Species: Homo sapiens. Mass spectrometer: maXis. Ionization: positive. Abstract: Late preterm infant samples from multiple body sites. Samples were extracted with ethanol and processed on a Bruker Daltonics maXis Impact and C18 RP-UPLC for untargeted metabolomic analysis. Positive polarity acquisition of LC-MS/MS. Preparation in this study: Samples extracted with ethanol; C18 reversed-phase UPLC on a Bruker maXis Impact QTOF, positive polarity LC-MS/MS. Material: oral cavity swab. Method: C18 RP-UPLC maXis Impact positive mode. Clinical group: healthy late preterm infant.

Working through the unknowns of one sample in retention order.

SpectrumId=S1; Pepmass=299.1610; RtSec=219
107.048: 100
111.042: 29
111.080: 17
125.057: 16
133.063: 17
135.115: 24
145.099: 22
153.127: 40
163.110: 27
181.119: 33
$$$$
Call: The ion is C19H23O3+. A better scan would help confirm this. Confidence 0.91.
Peaks: 107.048 C7H7O+ (C12H16O2 lost); 111.042 C6H7O2+ (C13H16O lost); 111.080 C7H11O+ (C12H12O2 lost); 125.057 C7H9O2+ (C12H14O lost); 133.063 C9H9O+ (C10H14O2 lost); 135.115 C10H15+ (C9H8O3 lost); 145.099 C11H13+ (C8H10O3 lost); 153.127 C10H17O+ (C9H6O2 lost); 163.110 C11H15O+ (C8H8O2 lost); 181.119 C11H17O2+ (C8H6O lost)

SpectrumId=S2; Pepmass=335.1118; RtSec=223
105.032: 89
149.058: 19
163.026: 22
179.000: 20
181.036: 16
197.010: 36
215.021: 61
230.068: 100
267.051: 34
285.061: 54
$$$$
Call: Likely metal adduct ion. Confidence 0.52.

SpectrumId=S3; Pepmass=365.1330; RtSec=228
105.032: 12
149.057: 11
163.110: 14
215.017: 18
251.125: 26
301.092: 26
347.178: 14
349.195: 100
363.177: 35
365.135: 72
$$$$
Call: Best ion formula, uncertain: C20H22NaO5+. A better scan would help confirm this.

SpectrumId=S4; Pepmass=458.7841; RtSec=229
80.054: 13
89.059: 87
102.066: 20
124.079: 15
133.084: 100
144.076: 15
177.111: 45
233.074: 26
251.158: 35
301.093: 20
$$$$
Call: By mass alone: 89.059 C4H9O2+. Often a marker: 89.059 (polyethylene glycol unit); isomers are possible. Formula: undetermined. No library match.

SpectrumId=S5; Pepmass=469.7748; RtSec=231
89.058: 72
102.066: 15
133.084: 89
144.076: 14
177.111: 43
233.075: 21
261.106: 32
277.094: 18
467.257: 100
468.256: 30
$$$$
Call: By mass alone: 89.058 C4H9O2+. Often a marker: 89.058 (polyethylene glycol unit); isomers are possible. Formula: undetermined. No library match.

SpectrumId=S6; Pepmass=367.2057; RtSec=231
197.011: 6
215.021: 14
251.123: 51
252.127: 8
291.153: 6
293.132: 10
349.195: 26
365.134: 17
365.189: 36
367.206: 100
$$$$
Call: Best ion formula, uncertain: C18H32NaO6+. Confidence 0.51.
Peaks: 251.123 C12H20NaO4+ (C6H12O2 lost); 291.153 C15H24NaO4+ (C3H8O2 lost); 293.132 C14H22NaO5+ (C4H10O lost); 349.195 C18H30NaO5+ (H2O lost); 367.206 C18H32NaO6+ (precursor)

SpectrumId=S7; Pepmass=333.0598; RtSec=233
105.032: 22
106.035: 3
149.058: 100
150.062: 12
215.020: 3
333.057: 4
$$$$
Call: [M+Na]+ of C12H14N4O4S; best candidate, uncertain: Sulfadimethoxine, COc1cc(NS(=O)(=O)c2ccc(N)cc2)nc(OC)n1. Likely class: Benzene and substituted derivatives. Another ion of the same compound would help confirm this. Confidence 0.64.

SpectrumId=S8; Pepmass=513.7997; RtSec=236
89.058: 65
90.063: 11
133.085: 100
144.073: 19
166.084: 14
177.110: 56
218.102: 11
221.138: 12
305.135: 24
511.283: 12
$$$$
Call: By mass alone: 89.058 C4H9O2+. Often a marker: 89.058 (polyethylene glycol unit); isomers are possible. Formula: undetermined. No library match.

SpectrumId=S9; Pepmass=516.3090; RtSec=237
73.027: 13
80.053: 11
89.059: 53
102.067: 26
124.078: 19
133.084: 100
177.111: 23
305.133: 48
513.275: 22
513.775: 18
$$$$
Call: By mass alone: 89.059 C4H9O2+, 73.027 C3H5O2+. Often a marker: 89.059 (polyethylene glycol unit); isomers are possible. Formula: undetermined. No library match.

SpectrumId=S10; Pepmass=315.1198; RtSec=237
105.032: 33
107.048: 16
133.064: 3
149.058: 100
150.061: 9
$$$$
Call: [M+H]+ of C18H18O5, probably Diethylene glycol dibenzoate, O=C(OCCOCCOC(=O)c1ccccc1)c1ccccc1. A better scan would help confirm this. Confidence 0.76.
Peaks: 105.032 C7H5O+ benzoyl; 107.048 C7H7O+ (*C(=O)c1ccccc1); 149.058 C9H9O2+ (*CCOC(=O)c1ccccc1)
Ranked candidates for C18H18O5 [M+H]+: Diethylene glycol dibenzoate, O=C(OCCOCCOC(=O)c1ccccc1)c1ccccc1 0.76; not listed 0.24

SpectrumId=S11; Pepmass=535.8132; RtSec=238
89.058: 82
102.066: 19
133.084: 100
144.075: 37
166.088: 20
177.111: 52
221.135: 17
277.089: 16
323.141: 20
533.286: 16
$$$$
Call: By mass alone: 89.058 C4H9O2+. Often a marker: 89.058 (polyethylene glycol unit); isomers are possible. Formula: undetermined. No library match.

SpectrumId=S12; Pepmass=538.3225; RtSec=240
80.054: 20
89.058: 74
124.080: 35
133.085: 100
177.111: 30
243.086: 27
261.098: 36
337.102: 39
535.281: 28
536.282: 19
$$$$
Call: By mass alone: 89.058 C4H9O2+. Often a marker: 89.058 (polyethylene glycol unit); isomers are possible. Formula: undetermined. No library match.

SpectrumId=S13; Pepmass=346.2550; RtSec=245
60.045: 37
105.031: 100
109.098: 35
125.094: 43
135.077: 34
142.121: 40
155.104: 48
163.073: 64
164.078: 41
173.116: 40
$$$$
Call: Best ion formula, uncertain: C18H36NO5+. A better scan would help confirm this. Confidence 0.60.
Peaks: 60.045 C2H6NO+; 105.031 C7H5O+; 125.094 C8H13O+; 142.121 C8H16NO+; 163.073 C10H11O2+ (C8H25NO3 lost); 173.116 C9H17O3+ (C9H19NO2 lost)

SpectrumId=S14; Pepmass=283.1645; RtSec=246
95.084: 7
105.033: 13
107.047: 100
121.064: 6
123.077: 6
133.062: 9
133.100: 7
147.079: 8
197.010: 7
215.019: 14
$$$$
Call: Tentative formulas, best first: C14H23N2O4+ 0.26. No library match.

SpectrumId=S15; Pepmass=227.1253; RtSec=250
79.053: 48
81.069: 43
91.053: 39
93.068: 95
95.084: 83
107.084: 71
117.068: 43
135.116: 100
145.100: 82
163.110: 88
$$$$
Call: C12H19O4+; most likely C12H18O4 as [M+H]+. No structure assigned. Confidence 0.89.
Peaks: 79.053 C6H7+ (C6H12O4 lost); 81.069 C6H9+ (C6H10O4 lost); 91.053 C7H7+ (C5H12O4 lost); 93.068 C7H9+ (C5H10O4 lost); 95.084 C7H11+ (C5H8O4 lost); 107.084 C8H11+ (C4H8O4 lost); 117.068 C9H9+ (C3H10O4 lost); 135.116 C10H15+ (C2H4O4 lost); 145.100 C11H13+ (CH6O4 lost); 163.110 C11H15O+ (CH2O2 + H2O lost)

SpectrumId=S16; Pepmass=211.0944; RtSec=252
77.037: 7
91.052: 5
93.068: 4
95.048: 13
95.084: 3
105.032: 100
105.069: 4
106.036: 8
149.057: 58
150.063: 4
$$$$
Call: [M+H]+ of C11H14O4, probably 2-(2-Hydroxyethoxy)ethyl benzoate, O=C(OCCOCCO)c1ccccc1. Confidence 0.74.
Peaks: 77.037 C6H5+ phenyl; 91.052 C7H7+ (C4H8O4 lost); 95.048 C6H7O+ (C5H8O3 lost); 105.032 C7H5O+ benzoyl; 149.057 C9H9O2+ (*CCOC(=O)c1ccccc1)
Ranked candidates for C11H14O4 [M+H]+: 2-(2-Hydroxyethoxy)ethyl benzoate, O=C(OCCOCCO)c1ccccc1 0.74; not listed 0.26

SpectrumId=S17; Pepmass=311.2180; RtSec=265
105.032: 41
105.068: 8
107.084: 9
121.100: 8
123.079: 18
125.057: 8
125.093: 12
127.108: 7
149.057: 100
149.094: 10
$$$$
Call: Best ion formula, uncertain: C18H31O4+. Confidence 0.52.
Peaks: 105.032 C7H5O+; 105.068 C8H9+; 107.084 C8H11+; 121.100 C9H13+ (C9H18O4 lost); 123.079 C8H11O+ (C10H20O3 lost); 125.057 C7H9O2+ (C11H22O2 lost); 149.057 C9H9O2+ (C9H22O2 lost); 149.094 C10H13O+ (C8H18O3 lost)

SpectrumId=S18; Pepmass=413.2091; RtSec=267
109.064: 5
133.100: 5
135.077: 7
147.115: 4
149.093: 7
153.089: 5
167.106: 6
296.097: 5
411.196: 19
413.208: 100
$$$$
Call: Best ion formula, uncertain: C20H33N2O5S+. A better scan would help confirm this. Confidence 0.72.
Peaks: 109.064 C7H9O+; 133.100 C10H13+; 135.077 C4H11N2O3+; 147.115 C11H15+; 153.089 C9H13O2+; 167.106 C10H15O2+; 413.208 C20H33N2O5S+ (precursor)

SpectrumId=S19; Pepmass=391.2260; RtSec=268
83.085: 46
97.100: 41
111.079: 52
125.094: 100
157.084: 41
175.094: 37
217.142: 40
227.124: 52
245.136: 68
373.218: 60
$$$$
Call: Likely Lubiprostone, CCCCC(F)(F)C1(O)CCC2C(CC(=O)C2CCCCCCC(=O)O)O1 or a close isomer (C20H32F2O5, [M+H]+). A better scan would help confirm this. Confidence 0.82.
Peaks: 83.085 C6H11+; 97.100 C7H13+; 111.079 C7H11O+; 125.094 C8H13O+; 157.084 C8H13O3+; 217.142 C11H21O4+ (C9H12F2O lost); 373.218 C20H31F2O4+ (H2O lost)
Ranked candidates for C20H32F2O5 [M+H]+: Lubiprostone, CCCCC(F)(F)C1(O)CCC2C(CC(=O)C2CCCCCCC(=O)O)O1 0.11; not listed 0.89

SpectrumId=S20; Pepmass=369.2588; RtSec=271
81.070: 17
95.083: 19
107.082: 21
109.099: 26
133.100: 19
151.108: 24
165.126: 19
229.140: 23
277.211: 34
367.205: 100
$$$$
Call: Best ion formula, uncertain: C21H37O5+.

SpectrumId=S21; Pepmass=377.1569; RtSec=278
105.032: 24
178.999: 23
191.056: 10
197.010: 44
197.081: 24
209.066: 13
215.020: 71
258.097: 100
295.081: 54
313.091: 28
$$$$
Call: Tentative formulas, best first: C16H29N2O4S2+ 0.08. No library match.

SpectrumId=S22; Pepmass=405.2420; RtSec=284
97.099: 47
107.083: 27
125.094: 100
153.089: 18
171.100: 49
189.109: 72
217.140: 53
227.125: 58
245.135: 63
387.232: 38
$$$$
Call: By mass alone: 97.099 C7H13+. Tentative formulas, best first: C19H37N2O5S+ 0.33. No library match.

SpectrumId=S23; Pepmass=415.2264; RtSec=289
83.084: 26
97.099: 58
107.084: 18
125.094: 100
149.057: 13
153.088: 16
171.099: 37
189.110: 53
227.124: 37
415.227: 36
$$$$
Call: By mass alone: 97.099 C7H13+, 83.084 C6H11+. Tentative formulas, best first: C19H36NaO8+ 0.15. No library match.

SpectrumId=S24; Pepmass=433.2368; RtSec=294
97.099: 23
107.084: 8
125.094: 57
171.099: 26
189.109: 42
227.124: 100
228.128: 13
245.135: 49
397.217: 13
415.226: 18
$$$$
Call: Losses from the precursor: H2O to 415.226. Tentative formulas, best first: C21H38O7P+ 0.73; C20H37N2O6S+ 0.11. If right, neutral C21H37O7P, [M+H]+. Under C21H38O7P+: peaks explained: 415.226 C21H36O6P+, 227.124 C12H19O4+, 189.109 C9H17O4+, 171.099 C9H15O3+, 125.094 C8H13O+, 107.084 C8H11+, 97.099 C7H13+. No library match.

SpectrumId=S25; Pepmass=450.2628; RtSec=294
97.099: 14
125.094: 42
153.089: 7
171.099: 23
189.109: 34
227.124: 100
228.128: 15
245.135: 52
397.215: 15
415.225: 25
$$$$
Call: Losses from the precursor: H2O + NH3 to 415.225. By mass alone: 97.099 C7H13+. Formula: undetermined. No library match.

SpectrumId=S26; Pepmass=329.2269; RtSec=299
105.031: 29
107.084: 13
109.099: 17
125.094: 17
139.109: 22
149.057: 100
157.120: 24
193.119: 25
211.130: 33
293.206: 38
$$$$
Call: Losses from the precursor: 2 H2O to 293.206. Formula: undetermined. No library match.

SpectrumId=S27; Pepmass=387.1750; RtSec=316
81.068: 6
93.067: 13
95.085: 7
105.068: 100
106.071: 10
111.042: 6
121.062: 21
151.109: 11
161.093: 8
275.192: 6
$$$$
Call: C21H27N2O3S+; most likely C21H26N2O3S as [M+H]+. No structure assigned. Confidence 0.78.
Peaks: 81.068 C6H9+; 95.085 C7H11+; 105.068 C8H9+; 111.042 C6H7O2+; 151.109 C5H15N2O3+

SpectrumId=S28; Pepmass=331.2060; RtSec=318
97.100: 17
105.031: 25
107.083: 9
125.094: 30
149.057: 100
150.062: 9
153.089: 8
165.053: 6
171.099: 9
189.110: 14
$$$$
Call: Best ion formula, uncertain: C13H27N6O4+. The call may need more than this one scan. Confidence 0.57.
Peaks: 97.100 C7H13+; 107.083 C8H11+; 125.094 C8H13O+

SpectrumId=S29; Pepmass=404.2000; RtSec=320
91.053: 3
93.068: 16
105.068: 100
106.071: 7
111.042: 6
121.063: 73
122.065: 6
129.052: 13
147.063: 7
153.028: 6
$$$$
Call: Best ion formula, uncertain: C21H30N3O3S+. Another ion of the same compound would help confirm this. Confidence 0.68.
Peaks: 93.068 C7H9+; 105.068 C8H9+; 153.028 C6H5N2O3+

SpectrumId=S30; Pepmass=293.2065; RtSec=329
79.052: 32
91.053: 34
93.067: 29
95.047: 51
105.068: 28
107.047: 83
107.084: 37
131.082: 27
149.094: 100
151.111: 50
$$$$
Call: Tentative formulas, best first: C13H29N2O5+ 0.82. If right, neutral C13H28N2O5, [M+H]+. Under C13H29N2O5+: main product ions: 151.111 C10H15O+, 149.094 C10H13O+, 131.082 C5H11N2O2+, 107.084 C8H11+, 107.047 C7H7O+, 105.068 C8H9+, 95.047 C6H7O+, 93.067 C2H9N2O2+, 91.053 C7H7+, 79.052 C6H7+. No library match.

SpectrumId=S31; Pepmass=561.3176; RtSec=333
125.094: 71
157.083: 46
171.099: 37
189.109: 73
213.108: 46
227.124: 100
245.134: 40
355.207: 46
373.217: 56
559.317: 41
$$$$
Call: Formula: undetermined. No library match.

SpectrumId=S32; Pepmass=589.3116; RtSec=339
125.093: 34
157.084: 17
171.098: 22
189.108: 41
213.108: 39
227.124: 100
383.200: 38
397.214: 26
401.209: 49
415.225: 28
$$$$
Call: Formula: undetermined. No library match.

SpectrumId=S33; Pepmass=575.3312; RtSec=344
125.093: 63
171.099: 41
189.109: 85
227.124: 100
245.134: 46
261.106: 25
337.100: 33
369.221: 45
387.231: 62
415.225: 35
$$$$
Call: Formula: undetermined. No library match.

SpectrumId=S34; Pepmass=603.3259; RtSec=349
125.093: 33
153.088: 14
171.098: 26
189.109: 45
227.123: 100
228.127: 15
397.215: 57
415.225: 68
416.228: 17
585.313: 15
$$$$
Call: Best ion formula, uncertain: C30H49O12+. What was isolated is the M+2 isotope of that ion.
